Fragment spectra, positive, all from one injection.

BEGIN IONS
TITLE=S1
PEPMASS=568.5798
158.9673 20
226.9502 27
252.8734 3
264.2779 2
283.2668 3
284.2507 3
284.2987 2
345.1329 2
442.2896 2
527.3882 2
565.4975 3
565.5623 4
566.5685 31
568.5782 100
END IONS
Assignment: Reads as inorganic or metal-containing ion. Estimated probability 0.80. Elutes at 566 s.

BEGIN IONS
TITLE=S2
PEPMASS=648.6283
226.9534 9
252.2699 16 C17H34N+
264.1896 5
264.2675 100 C18H34N+
265.2725 30
266.2772 6
282.2746 13
645.5764 4
646.5738 5
646.6255 10
648.6323 12 precursor
END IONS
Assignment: Tentative composition C42H82NO3+. This scan alone may not settle the call. Estimated probability 0.71. Elutes at 689 s.

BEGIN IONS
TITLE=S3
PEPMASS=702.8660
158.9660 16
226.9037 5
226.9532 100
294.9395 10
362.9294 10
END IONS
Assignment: Reads as salt cluster ion (C10O10F15Na6+). Estimated probability 0.64. Elutes at 674 s.

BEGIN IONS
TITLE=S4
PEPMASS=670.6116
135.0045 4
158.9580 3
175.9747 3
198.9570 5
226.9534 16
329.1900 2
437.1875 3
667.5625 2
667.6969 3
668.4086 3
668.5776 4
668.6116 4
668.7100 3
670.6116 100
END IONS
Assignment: Reads as inorganic or metal-containing ion. This scan alone may not settle the call. Estimated probability 0.78. Elutes at 685 s.

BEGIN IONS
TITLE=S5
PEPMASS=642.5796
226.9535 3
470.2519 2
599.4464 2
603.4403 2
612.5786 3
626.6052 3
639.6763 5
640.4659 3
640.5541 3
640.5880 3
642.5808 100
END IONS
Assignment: Tentative composition C42H76NO3+. This scan alone may not settle the call. Elutes at 636 s.

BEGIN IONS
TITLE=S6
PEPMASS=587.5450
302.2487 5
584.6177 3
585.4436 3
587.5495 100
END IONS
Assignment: Reads as inorganic or metal-containing ion. This scan alone may not settle the call. Estimated probability 0.78. Elutes at 638 s.

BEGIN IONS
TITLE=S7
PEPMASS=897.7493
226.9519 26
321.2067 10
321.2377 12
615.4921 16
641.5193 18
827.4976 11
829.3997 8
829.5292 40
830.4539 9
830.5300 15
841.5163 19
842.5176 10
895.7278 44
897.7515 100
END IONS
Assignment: Tentative composition C55H102NaO7+. This scan alone may not settle the call. Elutes at 605 s.

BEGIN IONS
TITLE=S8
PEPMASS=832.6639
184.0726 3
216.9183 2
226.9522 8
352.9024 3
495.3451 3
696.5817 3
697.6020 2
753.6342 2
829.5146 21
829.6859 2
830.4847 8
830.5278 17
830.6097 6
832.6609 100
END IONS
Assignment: Ion formula C48H91NNaO8+; adduct and structure open. Another ion of the same compound would help confirm this. Elutes at 610 s.

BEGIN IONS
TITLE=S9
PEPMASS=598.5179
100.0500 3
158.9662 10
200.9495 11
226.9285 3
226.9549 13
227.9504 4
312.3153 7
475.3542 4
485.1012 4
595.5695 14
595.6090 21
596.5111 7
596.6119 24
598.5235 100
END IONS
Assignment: Reads as inorganic or metal-containing ion. This scan alone may not settle the call. Estimated probability 0.78. Elutes at 567 s.

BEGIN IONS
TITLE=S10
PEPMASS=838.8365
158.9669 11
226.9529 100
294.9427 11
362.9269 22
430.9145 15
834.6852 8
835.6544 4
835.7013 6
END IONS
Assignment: Reads as salt cluster ion (C12H8O20F6Na11+). Estimated probability 0.89. Elutes at 670 s.

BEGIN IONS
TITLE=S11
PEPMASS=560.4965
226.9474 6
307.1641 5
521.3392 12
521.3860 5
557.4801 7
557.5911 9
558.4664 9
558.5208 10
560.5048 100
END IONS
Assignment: Ion formula C34H67NNaO3+; adduct and structure open. Another ion of the same compound would help confirm this. Elutes at 561 s.

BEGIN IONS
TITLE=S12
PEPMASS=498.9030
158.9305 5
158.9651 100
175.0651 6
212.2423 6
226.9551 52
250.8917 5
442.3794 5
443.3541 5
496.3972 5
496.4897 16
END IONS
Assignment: Reads as inorganic or metal-containing ion. Estimated probability 0.80. Elutes at 612 s.

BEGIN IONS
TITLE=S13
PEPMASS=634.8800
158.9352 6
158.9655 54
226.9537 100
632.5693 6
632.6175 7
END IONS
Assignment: Reads as inorganic or metal-containing ion. Estimated probability 0.80. Elutes at 670 s.

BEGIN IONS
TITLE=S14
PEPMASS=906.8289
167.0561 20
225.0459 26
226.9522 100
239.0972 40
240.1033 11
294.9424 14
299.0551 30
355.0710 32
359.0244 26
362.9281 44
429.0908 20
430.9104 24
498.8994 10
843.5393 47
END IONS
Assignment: Reads as salt cluster ion (C13H13O26Na14+). This scan alone may not settle the call. Estimated probability 0.88. Elutes at 684 s.

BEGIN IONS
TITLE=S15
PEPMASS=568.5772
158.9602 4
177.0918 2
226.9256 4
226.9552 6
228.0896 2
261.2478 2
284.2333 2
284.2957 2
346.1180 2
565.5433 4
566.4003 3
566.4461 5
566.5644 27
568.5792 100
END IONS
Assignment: Reads as inorganic or metal-containing ion. This scan alone may not settle the call. Estimated probability 0.72. Elutes at 555 s.

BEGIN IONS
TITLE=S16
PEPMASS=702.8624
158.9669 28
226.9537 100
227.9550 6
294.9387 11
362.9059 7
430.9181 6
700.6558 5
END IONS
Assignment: Reads as salt cluster ion (C7H14O21P2Na9+). This scan alone may not settle the call. Estimated probability 0.78. Elutes at 659 s.

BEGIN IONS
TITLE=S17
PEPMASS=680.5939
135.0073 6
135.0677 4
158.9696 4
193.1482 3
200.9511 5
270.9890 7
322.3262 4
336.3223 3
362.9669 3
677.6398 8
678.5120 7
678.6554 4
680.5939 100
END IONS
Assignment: Tentative composition C45H78NO3+. Another ion of the same compound would help confirm this. Elutes at 636 s.

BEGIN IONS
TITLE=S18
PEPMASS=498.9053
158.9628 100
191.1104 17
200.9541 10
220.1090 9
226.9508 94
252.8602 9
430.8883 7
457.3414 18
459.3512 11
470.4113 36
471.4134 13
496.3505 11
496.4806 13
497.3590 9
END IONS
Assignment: Reads as inorganic or metal-containing ion. This scan alone may not settle the call. Estimated probability 0.66. Elutes at 543 s.

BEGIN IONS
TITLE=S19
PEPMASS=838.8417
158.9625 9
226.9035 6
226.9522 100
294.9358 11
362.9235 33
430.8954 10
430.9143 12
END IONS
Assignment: Reads as salt cluster ion (C12H8O20F6Na11+). Estimated probability 0.89. Elutes at 681 s.

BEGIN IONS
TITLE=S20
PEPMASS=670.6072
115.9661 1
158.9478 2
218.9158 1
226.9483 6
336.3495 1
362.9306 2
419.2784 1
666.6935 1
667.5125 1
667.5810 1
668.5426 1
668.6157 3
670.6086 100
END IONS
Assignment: Reads as inorganic or metal-containing ion. This scan alone may not settle the call. Estimated probability 0.78. Elutes at 687 s.

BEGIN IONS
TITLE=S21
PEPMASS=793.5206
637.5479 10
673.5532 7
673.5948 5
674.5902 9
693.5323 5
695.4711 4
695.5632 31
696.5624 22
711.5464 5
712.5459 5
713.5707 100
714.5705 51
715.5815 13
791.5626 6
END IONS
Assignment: Tentative composition C43H79KO8P+. Another ion of the same compound would help confirm this. Some main peaks are unassigned, so the spectrum may be mixed. Elutes at 574 s.

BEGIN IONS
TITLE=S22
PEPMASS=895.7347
226.9524 4
319.2219 29 C18H32NaO3+
320.2276 7
321.2389 3
577.5142 3
611.4783 2 C34H68NaO7+
613.4791 7
614.4245 2
614.4776 5
615.4931 3
639.4996 8 C39H68NaO5+
640.5006 4
641.5026 3
895.7328 100 precursor
END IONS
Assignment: Tentative composition C55H100NaO7+. Elutes at 662 s.

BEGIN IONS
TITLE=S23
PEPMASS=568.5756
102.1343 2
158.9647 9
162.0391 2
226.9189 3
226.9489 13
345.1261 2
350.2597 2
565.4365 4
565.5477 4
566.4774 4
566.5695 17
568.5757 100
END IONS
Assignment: Reads as inorganic or metal-containing ion. This scan alone may not settle the call. Estimated probability 0.76. Elutes at 557 s.

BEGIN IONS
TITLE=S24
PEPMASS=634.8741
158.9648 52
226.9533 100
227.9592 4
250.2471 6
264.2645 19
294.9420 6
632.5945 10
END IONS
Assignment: Reads as inorganic or metal-containing ion. Estimated probability 0.80. Elutes at 659 s.

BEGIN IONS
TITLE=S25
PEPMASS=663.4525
336.3456 10
383.1418 10 C22H24O4P+
439.2114 40
440.2129 15
495.1518 9
495.2614 100 C30H40O4P+ loss of C12H24
496.2508 33
497.2672 9
551.3258 55 C34H48O4P+ loss of C8H16
552.3257 21
607.3247 9
607.3846 20 C38H56O4P+ loss of C4H8
660.6419 16
661.5085 9
END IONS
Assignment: Ion C42H64O4P+, likely [M+H]+ of C42H63O4P; structure open. Likely class: Organic phosphoric acids and derivatives. Estimated probability 0.87. Elutes at 592 s.
Chance of each structure for C42H63O4P [M+H]+: Tris(2,4-di-tert-butylphenyl)phosphate, CC(C)(C)c1ccc(OP(=O)(Oc2ccc(C(C)(C)C)cc2C(C)(C)C)Oc2ccc(C(C)(C)C)cc2C(C)(C)C)c(C(C)(C)C)c1, p=0.24 | tris(2,5-ditert-butylphenyl) phosphate, CC(C)(C)c1ccc(C(C)(C)C)c(OP(=O)(Oc2cc(C(C)(C)C)ccc2C(C)(C)C)Oc2cc(C(C)(C)C)ccc2C(C)(C)C)c1, p=0.04 | other, p=0.72

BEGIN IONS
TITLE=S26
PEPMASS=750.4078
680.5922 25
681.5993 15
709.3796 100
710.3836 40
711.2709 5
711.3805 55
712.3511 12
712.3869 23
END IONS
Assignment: Formula candidates: C39H60NO13+, score 0.09. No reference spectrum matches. Elutes at 636 s.

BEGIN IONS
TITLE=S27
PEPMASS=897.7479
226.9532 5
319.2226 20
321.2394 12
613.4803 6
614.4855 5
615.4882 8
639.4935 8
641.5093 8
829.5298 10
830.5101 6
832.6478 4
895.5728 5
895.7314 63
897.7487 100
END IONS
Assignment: Tentative composition C55H102NaO7+. Elutes at 623 s.

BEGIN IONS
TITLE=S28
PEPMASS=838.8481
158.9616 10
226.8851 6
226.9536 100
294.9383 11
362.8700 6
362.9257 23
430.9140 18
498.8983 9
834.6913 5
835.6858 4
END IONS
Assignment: Reads as salt cluster ion (C12H8O20F6Na11+). Estimated probability 0.89. Elutes at 676 s.

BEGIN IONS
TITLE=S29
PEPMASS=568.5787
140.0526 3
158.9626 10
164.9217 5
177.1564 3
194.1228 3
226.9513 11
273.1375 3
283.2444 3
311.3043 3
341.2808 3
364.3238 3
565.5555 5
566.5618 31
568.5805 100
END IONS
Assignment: Reads as inorganic or metal-containing ion. This scan alone may not settle the call. Estimated probability 0.70. Elutes at 550 s.

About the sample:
Source given for the study: animalia
MS platform: maXis
Preparation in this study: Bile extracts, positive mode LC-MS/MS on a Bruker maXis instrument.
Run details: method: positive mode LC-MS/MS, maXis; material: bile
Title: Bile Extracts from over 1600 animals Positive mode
Tags: Bile Acids, Animals, Bile Salts
Accession: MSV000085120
